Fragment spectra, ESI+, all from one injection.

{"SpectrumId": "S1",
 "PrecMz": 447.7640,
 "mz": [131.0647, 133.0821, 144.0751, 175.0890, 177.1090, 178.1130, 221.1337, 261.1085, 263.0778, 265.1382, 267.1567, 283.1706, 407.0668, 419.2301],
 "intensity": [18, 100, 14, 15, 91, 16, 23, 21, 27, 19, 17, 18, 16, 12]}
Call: No confident match or formula. Retention time: 3.9 min.

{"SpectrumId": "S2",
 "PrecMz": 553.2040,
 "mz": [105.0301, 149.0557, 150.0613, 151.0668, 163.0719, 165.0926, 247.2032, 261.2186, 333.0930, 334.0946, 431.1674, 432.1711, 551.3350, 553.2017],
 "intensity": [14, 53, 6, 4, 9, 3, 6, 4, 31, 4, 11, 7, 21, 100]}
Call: Tentative composition C28H34NaO10+. This scan alone may not settle the call. Retention time: 7.1 min.

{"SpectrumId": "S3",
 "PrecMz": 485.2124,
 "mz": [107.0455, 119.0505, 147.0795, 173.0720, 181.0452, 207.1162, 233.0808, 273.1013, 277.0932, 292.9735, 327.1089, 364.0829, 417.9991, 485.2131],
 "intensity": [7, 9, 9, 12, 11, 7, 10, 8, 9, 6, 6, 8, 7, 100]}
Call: Composition C25H34NaO8+; not identified further. This ion alone may not settle the call. Retention time: 4.5 min.

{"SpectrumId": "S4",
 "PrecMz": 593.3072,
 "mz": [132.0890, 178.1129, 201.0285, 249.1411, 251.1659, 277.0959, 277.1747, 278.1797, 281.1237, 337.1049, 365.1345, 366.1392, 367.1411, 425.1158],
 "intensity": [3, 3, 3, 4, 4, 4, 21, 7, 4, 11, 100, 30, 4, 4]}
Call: Unassigned. Retention time: 4.6 min.

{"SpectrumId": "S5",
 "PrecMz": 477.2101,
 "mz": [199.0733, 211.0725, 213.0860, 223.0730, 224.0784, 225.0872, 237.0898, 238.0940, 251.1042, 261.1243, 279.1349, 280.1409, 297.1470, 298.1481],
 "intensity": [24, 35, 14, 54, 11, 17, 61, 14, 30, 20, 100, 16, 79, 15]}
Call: Composition C25H33O9+; not identified further. This scan alone may not settle the call. Some main peaks are unassigned, so the spectrum may be mixed. Retention time: 4.1 min.

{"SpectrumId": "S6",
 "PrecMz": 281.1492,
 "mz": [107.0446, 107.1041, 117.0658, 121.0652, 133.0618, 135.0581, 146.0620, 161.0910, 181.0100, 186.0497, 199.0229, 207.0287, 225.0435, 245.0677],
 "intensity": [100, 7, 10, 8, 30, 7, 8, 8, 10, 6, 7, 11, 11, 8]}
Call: By mass alone: 161.0910 C6H13N2O3+, 121.0652 C8H9O+, 117.0658 C4H9N2O2+. Formula candidates: C14H21N2O4+, score 0.12. Retention time: 4.0 min.

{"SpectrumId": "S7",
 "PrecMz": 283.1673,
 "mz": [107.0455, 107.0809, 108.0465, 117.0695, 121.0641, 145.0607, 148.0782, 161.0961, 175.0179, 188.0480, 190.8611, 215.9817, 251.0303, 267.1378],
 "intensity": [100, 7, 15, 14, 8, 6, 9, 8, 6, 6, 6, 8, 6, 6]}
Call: Composition C19H23O2+; not identified further. This scan alone may not settle the call. Some main peaks are unassigned, so the spectrum may be mixed. Retention time: 5.3 min.

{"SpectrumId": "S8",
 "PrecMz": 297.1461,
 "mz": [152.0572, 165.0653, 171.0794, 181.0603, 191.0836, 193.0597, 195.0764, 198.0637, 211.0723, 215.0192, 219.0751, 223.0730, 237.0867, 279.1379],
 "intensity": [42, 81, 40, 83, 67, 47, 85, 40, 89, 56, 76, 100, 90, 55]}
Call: Tentative composition C19H21O3+. This scan alone may not settle the call. Some main peaks are unassigned, so the spectrum may be mixed. Retention time: 4.1 min.

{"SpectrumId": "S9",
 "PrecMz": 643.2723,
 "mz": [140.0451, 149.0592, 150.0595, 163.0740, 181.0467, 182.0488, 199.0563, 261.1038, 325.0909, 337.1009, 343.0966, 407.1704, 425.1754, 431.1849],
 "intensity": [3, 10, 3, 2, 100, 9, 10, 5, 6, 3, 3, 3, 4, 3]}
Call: Composition C34H43O12+; not identified further. This scan alone may not settle the call. Some main peaks are unassigned, so the spectrum may be mixed. Retention time: 4.9 min.

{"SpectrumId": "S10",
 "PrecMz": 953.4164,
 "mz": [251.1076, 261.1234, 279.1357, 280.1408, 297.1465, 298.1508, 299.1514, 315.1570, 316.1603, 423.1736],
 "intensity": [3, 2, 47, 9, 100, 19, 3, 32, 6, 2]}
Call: Tentative composition C50H65O18+. Confidence 0.88. Retention time: 4.1 min.
Annotated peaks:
  279.1357 C19H19O2+
  297.1465 C19H21O3+
  315.1570 C19H23O4+
Possible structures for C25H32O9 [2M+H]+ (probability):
  OCC1OC(OC2CCc3ccc(O)c(c3)-c3cc(ccc3O)CCC(O)C2)C(O)C(O)C1O: 0.24
  other: 0.76

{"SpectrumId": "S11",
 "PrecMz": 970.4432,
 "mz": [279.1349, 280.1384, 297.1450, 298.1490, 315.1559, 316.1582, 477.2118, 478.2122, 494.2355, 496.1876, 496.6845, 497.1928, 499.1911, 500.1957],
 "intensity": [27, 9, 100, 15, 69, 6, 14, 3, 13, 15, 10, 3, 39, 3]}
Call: Composition C50H68NO18+; not identified further. This ion alone may not settle the call. Some main peaks are unassigned, so the spectrum may be mixed. Retention time: 4.1 min.

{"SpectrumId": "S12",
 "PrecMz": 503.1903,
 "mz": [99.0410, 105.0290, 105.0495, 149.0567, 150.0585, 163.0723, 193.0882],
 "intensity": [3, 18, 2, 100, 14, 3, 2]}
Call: Composition C26H31O10+; not identified further. This scan alone may not settle the call. Some main peaks are unassigned, so the spectrum may be mixed. Retention time: 6.5 min.

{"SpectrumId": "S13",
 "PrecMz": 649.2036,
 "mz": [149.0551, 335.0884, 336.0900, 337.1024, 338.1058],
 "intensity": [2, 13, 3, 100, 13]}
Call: Formula candidates: C24H38N2NaO17+, score 0.10. Retention time: 5.8 min.

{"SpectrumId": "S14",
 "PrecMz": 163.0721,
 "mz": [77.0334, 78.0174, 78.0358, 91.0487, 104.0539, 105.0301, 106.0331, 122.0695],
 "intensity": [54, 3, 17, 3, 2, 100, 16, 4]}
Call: Tentative composition C8H12NaO2+. Possibly formed in the source. Confidence 0.60. Retention time: 6.9 min.
Annotated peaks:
  105.0301 C5H6NaO+ loss of C3H6O

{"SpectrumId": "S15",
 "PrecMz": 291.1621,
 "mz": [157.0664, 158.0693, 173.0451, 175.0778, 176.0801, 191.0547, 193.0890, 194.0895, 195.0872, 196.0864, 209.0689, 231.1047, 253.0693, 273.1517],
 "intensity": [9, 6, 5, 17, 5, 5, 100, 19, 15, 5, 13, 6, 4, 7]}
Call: Formula candidates: C14H27O4S+, score 0.18. Retention time: 4.2 min.

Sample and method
Organism or sample type: Homo sapiens
Acquired on: maXis
Study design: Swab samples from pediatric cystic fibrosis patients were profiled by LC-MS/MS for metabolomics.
Sample metadata: method: maXis LC-MS/MS; clinical group: pediatric cystic fibrosis
Dataset: Pediatric CF samples
